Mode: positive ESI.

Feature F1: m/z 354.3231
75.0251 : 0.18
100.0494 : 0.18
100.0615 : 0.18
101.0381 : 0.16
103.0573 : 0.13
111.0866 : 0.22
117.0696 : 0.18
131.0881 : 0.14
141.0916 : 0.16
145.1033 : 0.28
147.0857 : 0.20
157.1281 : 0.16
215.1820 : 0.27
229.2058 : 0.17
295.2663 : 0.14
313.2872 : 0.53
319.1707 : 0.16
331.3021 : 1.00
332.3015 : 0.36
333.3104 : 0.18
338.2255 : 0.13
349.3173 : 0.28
Low-mass fragments fit 141.0916 C8H13O2+, 117.0696 C9H9+, 101.0381 C8H5+, 100.0494 C3H6N3O+. It comes off at 478 s.

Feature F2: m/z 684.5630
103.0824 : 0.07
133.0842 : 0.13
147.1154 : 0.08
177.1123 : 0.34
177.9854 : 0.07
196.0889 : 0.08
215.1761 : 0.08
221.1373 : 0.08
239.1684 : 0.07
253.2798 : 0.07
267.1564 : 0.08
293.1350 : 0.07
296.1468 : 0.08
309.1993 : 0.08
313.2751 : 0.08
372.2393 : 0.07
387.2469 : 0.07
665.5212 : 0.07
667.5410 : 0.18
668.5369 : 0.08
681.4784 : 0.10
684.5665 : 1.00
Best ion formula, uncertain: C36H78NO10+. A better scan would help confirm this. It comes off at 497 s.

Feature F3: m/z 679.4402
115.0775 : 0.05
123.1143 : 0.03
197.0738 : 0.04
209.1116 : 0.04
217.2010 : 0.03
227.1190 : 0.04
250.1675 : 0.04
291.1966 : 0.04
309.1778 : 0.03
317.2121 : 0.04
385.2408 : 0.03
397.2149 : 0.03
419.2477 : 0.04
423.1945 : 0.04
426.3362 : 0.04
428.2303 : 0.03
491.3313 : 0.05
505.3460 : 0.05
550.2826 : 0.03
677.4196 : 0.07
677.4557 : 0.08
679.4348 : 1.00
Ion formula C36H64NaO10+; adduct and structure open. A better scan would help confirm this. It comes off at 477 s.

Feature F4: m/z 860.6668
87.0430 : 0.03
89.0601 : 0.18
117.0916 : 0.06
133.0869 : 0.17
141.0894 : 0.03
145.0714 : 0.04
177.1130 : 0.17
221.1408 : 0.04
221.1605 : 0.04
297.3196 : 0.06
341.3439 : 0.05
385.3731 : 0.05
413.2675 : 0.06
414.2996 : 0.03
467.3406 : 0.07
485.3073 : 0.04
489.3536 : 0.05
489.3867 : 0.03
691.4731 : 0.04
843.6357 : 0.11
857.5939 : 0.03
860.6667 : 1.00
Mass differences fit NH3 to 843.6357. Low-mass fragments fit 117.0916 C6H13O2+, 89.0601 C4H9O2+, 87.0430 C4H7O2+. It comes off at 491 s.

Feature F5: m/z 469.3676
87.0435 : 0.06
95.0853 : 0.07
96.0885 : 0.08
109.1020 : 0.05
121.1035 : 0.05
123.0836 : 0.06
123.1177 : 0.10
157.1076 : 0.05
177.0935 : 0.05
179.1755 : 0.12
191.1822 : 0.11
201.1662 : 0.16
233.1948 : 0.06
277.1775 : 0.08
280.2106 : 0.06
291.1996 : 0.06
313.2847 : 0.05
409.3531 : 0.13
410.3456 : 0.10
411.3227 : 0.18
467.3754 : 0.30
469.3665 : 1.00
Peaks explained: 411.3227 C28H43O2+, 123.1177 C9H15+. Best ion formula, uncertain: C31H49O3+. It comes off at 480 s.

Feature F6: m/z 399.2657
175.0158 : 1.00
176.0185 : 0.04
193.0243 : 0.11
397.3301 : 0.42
Best ion formula, uncertain: C22H40O4P+. (p = 0.67). It comes off at 472 s.
Possible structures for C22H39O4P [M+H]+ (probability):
bis(2-ethylhexyl) phenyl phosphate, CCCCC(CC)COP(=O)(OCC(CC)CCCC)Oc1ccccc1 0.15
bis(6-methylheptyl) phenyl phosphate, CC(C)CCCCCOP(=O)(OCCCCCC(C)C)Oc1ccccc1 0.10
dioctyl phenyl phosphate, CCCCCCCCOP(=O)(OCCCCCCCC)Oc1ccccc1 0.06
other 0.69

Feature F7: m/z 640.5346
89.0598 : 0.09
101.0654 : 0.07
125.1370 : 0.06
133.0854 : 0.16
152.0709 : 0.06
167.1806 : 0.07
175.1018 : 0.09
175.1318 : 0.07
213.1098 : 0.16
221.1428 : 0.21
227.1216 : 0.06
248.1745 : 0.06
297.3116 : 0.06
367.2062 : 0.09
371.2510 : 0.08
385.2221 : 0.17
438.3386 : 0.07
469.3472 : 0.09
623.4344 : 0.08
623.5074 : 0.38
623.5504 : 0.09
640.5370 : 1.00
Assigned ions: 623.5074 C34H71O9+, 175.1318 C9H19O3+, 167.1806 C12H23+, 152.0709 C8H10NO2+. Best ion formula, uncertain: C34H74NO9+. It comes off at 499 s.

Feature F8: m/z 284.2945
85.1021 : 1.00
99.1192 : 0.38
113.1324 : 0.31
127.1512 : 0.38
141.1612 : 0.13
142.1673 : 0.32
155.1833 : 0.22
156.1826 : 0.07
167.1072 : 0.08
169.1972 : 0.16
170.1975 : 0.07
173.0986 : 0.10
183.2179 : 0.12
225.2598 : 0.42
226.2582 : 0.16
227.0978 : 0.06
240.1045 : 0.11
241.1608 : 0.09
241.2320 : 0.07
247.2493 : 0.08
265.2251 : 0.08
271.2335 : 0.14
Fragment formulas: 113.1324 C8H17+, 85.1021 C6H13+. Ion formula C18H38NO+; adduct and structure open. It comes off at 472 s.

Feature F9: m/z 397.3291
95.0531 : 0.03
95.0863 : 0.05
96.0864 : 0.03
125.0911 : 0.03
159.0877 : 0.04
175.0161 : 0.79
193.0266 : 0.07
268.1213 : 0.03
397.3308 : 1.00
Best ion formula, uncertain: C22H46NaO4+. This ion alone may not settle the call. It comes off at 473 s.

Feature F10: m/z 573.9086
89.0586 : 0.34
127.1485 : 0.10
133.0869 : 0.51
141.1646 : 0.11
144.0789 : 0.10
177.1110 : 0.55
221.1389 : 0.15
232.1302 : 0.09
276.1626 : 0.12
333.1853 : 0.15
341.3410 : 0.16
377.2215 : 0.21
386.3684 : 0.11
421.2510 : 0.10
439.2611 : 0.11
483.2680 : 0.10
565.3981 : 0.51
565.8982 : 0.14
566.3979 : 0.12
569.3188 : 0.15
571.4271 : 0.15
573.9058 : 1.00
Low-mass fragments fit 141.1646 C10H21+, 127.1485 C9H19+, 89.0586 C4H9O2+. It comes off at 486 s.

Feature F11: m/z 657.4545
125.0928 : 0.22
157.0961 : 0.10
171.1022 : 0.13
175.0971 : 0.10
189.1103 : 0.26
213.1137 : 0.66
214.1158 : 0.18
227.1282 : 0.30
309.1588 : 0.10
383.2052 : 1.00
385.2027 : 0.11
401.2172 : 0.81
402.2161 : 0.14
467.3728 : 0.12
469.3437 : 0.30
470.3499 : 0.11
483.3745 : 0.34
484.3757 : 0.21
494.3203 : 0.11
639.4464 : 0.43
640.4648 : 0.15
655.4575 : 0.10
Best ion formula, uncertain: C36H65O10+. It comes off at 477 s.

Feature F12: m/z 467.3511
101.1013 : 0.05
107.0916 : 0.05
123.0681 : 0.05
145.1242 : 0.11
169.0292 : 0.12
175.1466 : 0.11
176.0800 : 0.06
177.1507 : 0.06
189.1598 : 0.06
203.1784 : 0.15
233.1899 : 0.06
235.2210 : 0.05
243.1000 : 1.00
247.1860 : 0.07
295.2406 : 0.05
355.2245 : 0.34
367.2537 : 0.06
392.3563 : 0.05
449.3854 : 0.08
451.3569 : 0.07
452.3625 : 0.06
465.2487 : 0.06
Peaks explained: 355.2245 C23H31O3+, 295.2406 C22H31+, 243.1000 C15H15O3+, 233.1899 C16H25O+, 203.1784 C15H23+. Best ion formula, uncertain: C31H47O3+. (p = 0.83). It comes off at 474 s.

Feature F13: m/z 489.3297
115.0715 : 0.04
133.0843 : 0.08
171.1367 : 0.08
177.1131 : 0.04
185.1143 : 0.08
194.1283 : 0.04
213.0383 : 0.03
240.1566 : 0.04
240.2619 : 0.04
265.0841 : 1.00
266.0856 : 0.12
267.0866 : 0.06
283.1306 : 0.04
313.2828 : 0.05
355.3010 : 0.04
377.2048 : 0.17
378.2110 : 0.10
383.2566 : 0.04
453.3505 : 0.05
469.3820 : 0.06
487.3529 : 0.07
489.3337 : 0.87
Best ion formula, uncertain: C24H51NaO6P+. A better scan would help confirm this. It comes off at 474 s.

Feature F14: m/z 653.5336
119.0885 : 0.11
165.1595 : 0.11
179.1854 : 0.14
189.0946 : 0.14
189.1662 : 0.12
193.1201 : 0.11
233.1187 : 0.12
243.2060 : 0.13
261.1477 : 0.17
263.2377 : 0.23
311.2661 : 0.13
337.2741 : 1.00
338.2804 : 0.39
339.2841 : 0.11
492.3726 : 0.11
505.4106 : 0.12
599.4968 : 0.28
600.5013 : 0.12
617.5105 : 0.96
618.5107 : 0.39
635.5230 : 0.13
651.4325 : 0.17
Best ion formula, uncertain: C39H73O7+. It comes off at 492 s.

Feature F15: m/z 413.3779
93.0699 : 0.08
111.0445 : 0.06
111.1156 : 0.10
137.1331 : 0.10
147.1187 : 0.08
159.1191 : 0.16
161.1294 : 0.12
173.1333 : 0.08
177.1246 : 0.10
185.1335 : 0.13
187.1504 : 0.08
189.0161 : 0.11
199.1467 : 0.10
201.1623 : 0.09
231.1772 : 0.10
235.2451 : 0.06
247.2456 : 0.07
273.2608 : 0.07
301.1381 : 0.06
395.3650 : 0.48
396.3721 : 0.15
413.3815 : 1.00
Low-mass fragments fit 173.1333 C13H17+, 137.1331 C10H17+, 111.1156 C8H15+, 93.0699 C7H9+. It comes off at 497 s.

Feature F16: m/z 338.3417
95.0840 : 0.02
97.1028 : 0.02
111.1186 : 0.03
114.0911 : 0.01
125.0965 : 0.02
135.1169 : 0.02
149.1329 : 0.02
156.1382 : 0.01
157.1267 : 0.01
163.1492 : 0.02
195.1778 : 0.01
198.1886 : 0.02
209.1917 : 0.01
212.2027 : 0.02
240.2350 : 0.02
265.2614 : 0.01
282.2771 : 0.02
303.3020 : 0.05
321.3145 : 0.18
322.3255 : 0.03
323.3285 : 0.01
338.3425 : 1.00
Fragments: 321.3145 C22H41O+, 303.3020 C22H39+. Tentatively the lipid FA 22:1 amide (C22H43NO, [M+H]+). (p = 0.59). It comes off at 496 s.

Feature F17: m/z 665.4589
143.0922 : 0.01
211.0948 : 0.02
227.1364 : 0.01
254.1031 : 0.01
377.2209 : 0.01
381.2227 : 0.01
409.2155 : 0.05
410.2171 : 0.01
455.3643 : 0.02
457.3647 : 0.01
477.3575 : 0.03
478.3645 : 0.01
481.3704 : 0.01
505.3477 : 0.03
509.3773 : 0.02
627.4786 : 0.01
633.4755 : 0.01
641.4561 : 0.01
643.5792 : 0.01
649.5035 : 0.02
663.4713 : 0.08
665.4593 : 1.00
Best ion formula, uncertain: C36H66NaO9+. This ion alone may not settle the call. It comes off at 489 s.

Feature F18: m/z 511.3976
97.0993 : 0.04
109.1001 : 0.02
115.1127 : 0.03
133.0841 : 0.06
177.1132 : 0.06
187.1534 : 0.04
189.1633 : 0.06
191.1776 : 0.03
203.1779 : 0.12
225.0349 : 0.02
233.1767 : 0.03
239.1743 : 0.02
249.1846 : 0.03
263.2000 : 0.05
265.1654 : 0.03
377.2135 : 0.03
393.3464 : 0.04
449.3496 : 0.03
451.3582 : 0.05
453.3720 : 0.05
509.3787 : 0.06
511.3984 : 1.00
Best ion formula, uncertain: C28H56NaO6+. This ion alone may not settle the call. It comes off at 475 s.

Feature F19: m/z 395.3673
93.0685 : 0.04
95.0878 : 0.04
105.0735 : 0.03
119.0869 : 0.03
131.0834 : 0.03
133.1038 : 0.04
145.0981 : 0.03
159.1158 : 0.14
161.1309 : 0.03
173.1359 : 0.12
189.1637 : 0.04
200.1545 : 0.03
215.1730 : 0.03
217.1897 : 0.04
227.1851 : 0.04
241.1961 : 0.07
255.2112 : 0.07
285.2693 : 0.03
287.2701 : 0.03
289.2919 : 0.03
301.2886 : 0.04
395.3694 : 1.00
Peaks explained: 301.2886 C22H37+, 255.2112 C19H27+, 241.1961 C18H25+, 159.1158 C12H15+. Ion formula C29H47+; adduct and structure open. It comes off at 496 s.

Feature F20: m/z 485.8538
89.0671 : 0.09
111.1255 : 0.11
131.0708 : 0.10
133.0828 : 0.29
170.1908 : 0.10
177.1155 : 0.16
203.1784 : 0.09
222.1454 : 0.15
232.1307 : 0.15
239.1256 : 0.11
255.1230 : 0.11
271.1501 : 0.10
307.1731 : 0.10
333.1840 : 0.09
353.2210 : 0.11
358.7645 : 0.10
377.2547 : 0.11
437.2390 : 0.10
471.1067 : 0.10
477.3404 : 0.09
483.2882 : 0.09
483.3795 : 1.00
Low-mass fragments fit 170.1908 C11H24N+, 131.0708 C6H11O3+. It comes off at 490 s.

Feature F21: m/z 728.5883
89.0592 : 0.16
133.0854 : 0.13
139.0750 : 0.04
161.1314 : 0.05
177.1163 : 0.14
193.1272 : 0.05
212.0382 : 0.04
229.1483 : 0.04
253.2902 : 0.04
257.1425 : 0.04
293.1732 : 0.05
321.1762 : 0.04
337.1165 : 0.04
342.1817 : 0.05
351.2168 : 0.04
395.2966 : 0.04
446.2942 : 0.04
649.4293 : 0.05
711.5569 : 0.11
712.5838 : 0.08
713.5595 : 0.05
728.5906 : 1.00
Assigned ions: 711.5569 C38H79O11+, 395.2966 C27H39O2+, 293.1732 C17H25O4+, 161.1314 C12H17+. Best ion formula, uncertain: C38H82NO11+. It comes off at 496 s.

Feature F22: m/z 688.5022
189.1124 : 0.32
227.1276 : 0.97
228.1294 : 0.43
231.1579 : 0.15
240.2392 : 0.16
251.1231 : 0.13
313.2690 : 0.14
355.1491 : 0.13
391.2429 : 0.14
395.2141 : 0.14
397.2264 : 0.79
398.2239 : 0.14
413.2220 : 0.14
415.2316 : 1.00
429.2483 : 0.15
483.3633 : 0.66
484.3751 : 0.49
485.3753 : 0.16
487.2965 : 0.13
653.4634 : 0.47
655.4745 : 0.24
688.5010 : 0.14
Fragments: 653.4634 C37H65O9+, 429.2483 C22H37O8+, 415.2316 C21H35O8+, 231.1579 C12H23O4+, 227.1276 C12H19O4+, 189.1124 C9H17O4+. Best ion formula, uncertain: C37H70NO10+. It comes off at 484 s.

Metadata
Sample origin: Homo sapiens
Instrument: maXis
Preparation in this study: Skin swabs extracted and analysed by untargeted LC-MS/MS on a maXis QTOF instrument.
Material: skin swab
Clinical group: psoriasis
Title: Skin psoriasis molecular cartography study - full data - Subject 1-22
Keywords: Skin, Psoriasis
MassIVE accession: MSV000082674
